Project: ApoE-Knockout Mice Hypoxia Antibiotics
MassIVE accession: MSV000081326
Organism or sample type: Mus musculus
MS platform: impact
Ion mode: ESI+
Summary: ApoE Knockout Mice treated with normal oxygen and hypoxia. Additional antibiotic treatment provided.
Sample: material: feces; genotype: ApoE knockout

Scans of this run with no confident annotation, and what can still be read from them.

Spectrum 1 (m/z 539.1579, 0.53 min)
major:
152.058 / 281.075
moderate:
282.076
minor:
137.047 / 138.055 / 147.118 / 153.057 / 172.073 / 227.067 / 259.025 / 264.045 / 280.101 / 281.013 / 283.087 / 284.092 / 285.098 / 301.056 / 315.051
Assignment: Ion formula probably C20H28N4NaO12+. This ion alone may not settle the call.
Annotated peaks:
138.055: C7H8NO2+
152.058: C7H8N2O2+•
172.073: C9H11NNaO+
284.092: C16H14NO4+
301.056: C12H13O9+

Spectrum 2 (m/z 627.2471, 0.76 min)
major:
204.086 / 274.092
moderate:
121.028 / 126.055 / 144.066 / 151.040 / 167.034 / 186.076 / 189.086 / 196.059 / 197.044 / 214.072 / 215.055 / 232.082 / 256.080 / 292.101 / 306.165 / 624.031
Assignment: Low-mass fragments fit 144.066 C6H10NO3+.

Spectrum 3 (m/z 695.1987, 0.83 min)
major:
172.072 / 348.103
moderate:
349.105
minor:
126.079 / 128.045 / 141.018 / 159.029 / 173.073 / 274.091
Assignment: Ion formula probably C24H35N6O18+.
Annotated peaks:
128.045: C4H6N3O2+
141.018: C6H5O4+
172.072: C6H10N3O3+
274.091: C11H16NO7+

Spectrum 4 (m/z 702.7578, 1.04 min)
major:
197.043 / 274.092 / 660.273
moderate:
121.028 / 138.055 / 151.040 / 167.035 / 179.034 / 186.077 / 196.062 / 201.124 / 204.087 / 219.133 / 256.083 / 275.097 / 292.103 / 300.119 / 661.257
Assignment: Low-mass fragments fit 138.055 C7H8NO2+.

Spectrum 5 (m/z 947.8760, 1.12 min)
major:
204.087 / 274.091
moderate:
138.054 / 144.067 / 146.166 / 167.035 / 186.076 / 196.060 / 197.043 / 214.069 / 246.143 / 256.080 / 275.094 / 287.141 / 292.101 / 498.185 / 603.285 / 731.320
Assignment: Low-mass fragments fit 146.166 C7H20N3+.

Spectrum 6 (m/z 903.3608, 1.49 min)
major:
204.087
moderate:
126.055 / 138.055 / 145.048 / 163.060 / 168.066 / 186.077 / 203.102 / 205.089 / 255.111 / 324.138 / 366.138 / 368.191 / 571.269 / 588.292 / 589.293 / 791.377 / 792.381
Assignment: Low-mass fragments fit 168.066 C8H10NO3+, 126.055 C6H8NO2+.

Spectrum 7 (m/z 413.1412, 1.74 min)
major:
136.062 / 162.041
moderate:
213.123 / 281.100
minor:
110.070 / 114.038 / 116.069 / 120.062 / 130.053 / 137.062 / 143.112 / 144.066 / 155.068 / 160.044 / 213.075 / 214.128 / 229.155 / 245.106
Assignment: Likely N6-Threonylcarbamoyladenosine, CC(O)C(NC(=O)Nc1ncnc2c1ncn2C1OC(CO)C(O)C1O)C(=O)O (C15H20N6O8, [M+H]+).
Annotated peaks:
110.070: C5H8N3+
136.062: C5H6N5+ protonated adenine
162.041: C6H4N5O+
213.075: C10H13O5+
213.123: C10H17N2O3+
281.100: C10H13N6O4+ (C5H8O4 lost)
Structure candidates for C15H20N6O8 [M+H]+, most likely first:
N6-Threonylcarbamoyladenosine, CC(O)C(NC(=O)Nc1ncnc2c1ncn2C1OC(CO)C(O)C1O)C(=O)O (79%)
other (21%)

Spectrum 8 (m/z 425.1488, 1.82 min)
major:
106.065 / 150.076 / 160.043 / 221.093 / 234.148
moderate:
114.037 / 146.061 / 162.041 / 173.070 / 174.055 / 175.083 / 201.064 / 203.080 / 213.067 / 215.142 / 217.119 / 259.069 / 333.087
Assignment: Likely formula C18H24N4O6S ([M+H]+, ion C18H25N4O6S+).
Annotated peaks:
106.065: C7H8N+
114.037: C5H8NS+
150.076: C5H12NO4+
160.043: C6H10NO2S+
162.041: C8H6N2O2+•
173.070: C10H9N2O+
174.055: C10H8NO2+
203.080: C11H11N2O2+
215.142: C15H19O+
217.119: C9H17N2O4+
221.093: C14H11N3+•
234.148: C14H20NO2+ (C4H5N3O4S lost)
259.069: C5H15N4O6S+ (C13H10 lost)
333.087: C11H17N4O6S+ (C7H8 lost)
Structure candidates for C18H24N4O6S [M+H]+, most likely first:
CC1(C)SC(C(NC(=O)C(N)c2ccccc2)C(=O)NCC(=O)O)NC1C(=O)O (in silico) (20%)
other (80%)
